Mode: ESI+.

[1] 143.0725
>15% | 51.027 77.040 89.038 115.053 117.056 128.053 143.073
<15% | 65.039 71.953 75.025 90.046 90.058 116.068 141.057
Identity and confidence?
By mass alone: 89.038 C7H5+, 77.040 C6H5+, 65.039 C5H5+. No confident formula. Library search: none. tR 8.5 min.

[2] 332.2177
>15% | 56.055 74.059 [C3H8NO+] 84.047 86.097 [C5H12N+] 130.085 148.097 [C6H14NO3+] 157.133 [C8H17N2O+] 158.082 [C7H12NO3+] 170.095 202.104 229.114 243.166
<15% | 70.066 [C4H8N+] 152.106 [C9H14NO+] 158.094 170.054 196.073 218.085 243.181 272.081 314.204
Annotation?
Ion C15H30N3O5+, likely [M+H]+ of C15H29N3O5; structure open. Confidence 0.73. tR 8.5 min.

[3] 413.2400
>15% | 70.067 158.095 167.081 [C8H11N2O2+] 170.096 [C12H12N+] 185.092 [C8H13N2O3+] 187.123 [C12H15N2+] 280.171
<15% | 86.098 116.068 139.087 143.075 143.087 144.080 [C10H10N+] 155.071 [C8H11O3+] 157.092 168.086 173.131 229.157 298.170 298.188
What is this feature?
Ion C19H33N4O6+, likely [M+H]+ of C19H32N4O6; structure open. Likely class: Polypeptides. A better scan would help confirm this. Confidence 0.85. tR 8.5 min.

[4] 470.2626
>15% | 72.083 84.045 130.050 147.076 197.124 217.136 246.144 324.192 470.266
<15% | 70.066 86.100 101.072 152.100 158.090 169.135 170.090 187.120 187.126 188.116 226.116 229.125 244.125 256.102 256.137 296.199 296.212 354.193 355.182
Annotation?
By mass alone: 169.135 C9H17N2O+, 130.050 C5H8NO3+, 101.072 C4H9N2O+, 84.045 C4H6NO+. No confident formula. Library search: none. tR 8.5 min.

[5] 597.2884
>15% | 229.155 [C11H21N2O3+] 240.099 [C10H14N3O4+] 597.291 [C26H41N6O10+ (precursor)]
<15% | 70.067 84.044 [C4H6NO+] 129.063 195.077 209.094 212.102 [C9H14N3O3+] 241.083 340.185 358.191 369.145 403.162 466.187 579.273 [C26H39N6O9+]
What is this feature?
Ion C26H41N6O10+, likely [M+H]+ of C26H40N6O10; structure open. A better scan would help confirm this. Confidence 0.89. tR 8.5 min.
Ranked candidates for C26H40N6O10 [M+H]+: CCC(C)C(NC(=O)C1CCCN1C(=O)C(CCC(N)=O)NC(=O)C(CCC(=O)O)NC(=O)C1CCC(=O)N1)C(=O)O (in silico): 10% | not listed: 90%

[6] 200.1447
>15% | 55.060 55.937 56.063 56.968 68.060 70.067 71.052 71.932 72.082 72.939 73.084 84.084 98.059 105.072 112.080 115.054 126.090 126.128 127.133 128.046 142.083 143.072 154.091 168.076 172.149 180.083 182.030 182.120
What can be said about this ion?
Mass differences fit CO to 172.149. No confident formula. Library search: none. tR 8.5 min.

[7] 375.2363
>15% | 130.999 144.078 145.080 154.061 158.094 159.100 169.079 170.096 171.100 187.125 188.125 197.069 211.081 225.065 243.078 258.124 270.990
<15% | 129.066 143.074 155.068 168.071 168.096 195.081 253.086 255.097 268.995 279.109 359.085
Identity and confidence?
By mass alone: 170.096 C12H12N+. No confident formula. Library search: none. tR 8.5 min.

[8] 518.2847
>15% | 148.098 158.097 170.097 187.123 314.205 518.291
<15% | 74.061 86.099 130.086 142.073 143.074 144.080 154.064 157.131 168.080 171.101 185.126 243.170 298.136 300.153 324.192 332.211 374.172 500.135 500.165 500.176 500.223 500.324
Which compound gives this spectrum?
By mass alone: 170.097 C12H12N+, 158.097 C11H12N+, 144.080 C10H10N+. No confident formula. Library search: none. tR 8.5 min.

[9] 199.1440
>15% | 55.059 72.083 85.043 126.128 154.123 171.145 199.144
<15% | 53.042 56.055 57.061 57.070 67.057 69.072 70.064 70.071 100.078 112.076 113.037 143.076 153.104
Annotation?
The ion is C10H19N2O2+. A better scan would help confirm this. Much of the strong signal is not assigned to this ion. tR 8.5 min.

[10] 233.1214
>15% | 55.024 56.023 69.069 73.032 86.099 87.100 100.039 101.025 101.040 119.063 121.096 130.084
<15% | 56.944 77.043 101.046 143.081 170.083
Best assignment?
The ion is C10H18NO5+. The selected precursor is its M+1 isotope peak. tR 8.5 min.

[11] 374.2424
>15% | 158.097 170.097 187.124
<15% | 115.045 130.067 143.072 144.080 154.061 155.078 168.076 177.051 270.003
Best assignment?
By mass alone: 170.097 C12H12N+, 158.097 C11H12N+. No confident formula. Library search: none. tR 8.5 min.

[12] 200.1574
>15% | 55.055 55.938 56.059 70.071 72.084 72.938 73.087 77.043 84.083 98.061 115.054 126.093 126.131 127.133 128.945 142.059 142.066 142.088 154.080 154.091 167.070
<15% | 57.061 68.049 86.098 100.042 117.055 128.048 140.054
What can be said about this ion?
No confident formula. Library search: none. tR 8.5 min.

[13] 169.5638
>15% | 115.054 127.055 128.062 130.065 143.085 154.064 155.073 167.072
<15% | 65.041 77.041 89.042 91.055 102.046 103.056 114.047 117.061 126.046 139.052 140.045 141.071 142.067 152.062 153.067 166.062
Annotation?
No confident formula. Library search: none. tR 8.5 min.

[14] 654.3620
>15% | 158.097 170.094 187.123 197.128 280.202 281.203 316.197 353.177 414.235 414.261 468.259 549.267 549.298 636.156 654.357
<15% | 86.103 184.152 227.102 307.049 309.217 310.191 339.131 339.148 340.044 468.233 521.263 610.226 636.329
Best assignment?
By mass alone: 158.097 C11H12N+. No confident formula. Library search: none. tR 8.5 min.

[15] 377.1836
>15% | 56.054 61.012 104.054 [C4H10NS+] 110.022 125.074 130.085 131.082 [C5H11N2O2+] 132.101 [C6H14NO2+] 141.103 [C7H13N2O+] 159.059 [C6H11N2OS+] 166.084 184.034 [C12H8S+•] 187.104 200.141 201.071 211.086 211.106 212.092 [C10H14NO4+] 229.070 229.121 [C13H15N3O+•] 245.133 [C11H21N2O2S+] 246.090 [C9H16N3O3S+] 246.137 [C14H18N2O2+•] 246.153 [C12H24NO2S+] 284.155 [C14H24N2O2S+•] 314.134 314.153 [C14H24N3O3S+] 360.159 [C15H26N3O5S+]
What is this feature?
Ion formula probably C15H29N4O5S+. Confidence 0.57. tR 8.6 min.
Ranked candidates for C15H28N4O5S [M+H]+: Met-Asn-Ile, CCC(C)C(NC(=O)C(CC(N)=O)NC(=O)C(N)CCSC)C(=O)O: 13% | Met-Asn-Leu, CSCCC(N)C(=O)NC(CC(N)=O)C(=O)NC(CC(C)C)C(=O)O: 7% | Met-Leu-Asn, CSCCC(N)C(=O)NC(CC(C)C)C(=O)NC(CC(N)=O)C(=O)O: 4% | not listed: 76%

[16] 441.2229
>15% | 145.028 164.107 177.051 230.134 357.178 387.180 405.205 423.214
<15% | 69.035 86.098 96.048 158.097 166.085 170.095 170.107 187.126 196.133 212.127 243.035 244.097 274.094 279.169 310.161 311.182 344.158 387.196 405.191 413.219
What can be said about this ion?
Mass differences fit H2O to 423.214. By mass alone: 158.097 C11H12N+. No confident formula. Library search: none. tR 8.6 min.

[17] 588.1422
>15% | 498.111 552.120 [C23H24F6N3O2S2+] 570.132 [C23H26F6N3O3S2+]
<15% | 136.073 [C3H10N3O3+] 170.086 263.146 308.123 326.174 [C15H27F3NOS+] 345.154 432.081 438.071 450.086 460.220 462.086 498.087 510.101 510.133 516.092 528.109 534.089 534.123 [C21H26F6NO4S2+] 543.273 552.079 552.142 571.243
What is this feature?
Ion formula probably C23H28F6N3O4S2+. Likely class: Azoles. Confidence 0.57. tR 8.6 min.
Ranked candidates for C23H27F6N3O4S2 [M+H]+: CC(NS(=O)(=O)c1ccc(-c2sc(C(=O)NCC(C)(C)O)nc2CC2CCC2)c(C(F)(F)F)c1)C(F)(F)F: 10% | not listed: 90%

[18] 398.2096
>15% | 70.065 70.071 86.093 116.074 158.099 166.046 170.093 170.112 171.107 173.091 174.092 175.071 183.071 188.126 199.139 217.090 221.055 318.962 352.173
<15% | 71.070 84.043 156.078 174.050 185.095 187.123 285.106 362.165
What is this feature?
Ion formula probably C18H29N4O6+. The selected precursor is its M+1 isotope peak. tR 8.6 min.

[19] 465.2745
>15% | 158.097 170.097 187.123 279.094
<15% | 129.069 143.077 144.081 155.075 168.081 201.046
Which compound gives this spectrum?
By mass alone: 170.097 C12H12N+, 158.097 C11H12N+, 144.081 C10H10N+. No confident formula. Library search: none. tR 8.6 min.

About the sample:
Source given for the study: vinegar
Instrument: Agilent 5977B,  TripleTOF5600
Material: commercial vinegar
Study: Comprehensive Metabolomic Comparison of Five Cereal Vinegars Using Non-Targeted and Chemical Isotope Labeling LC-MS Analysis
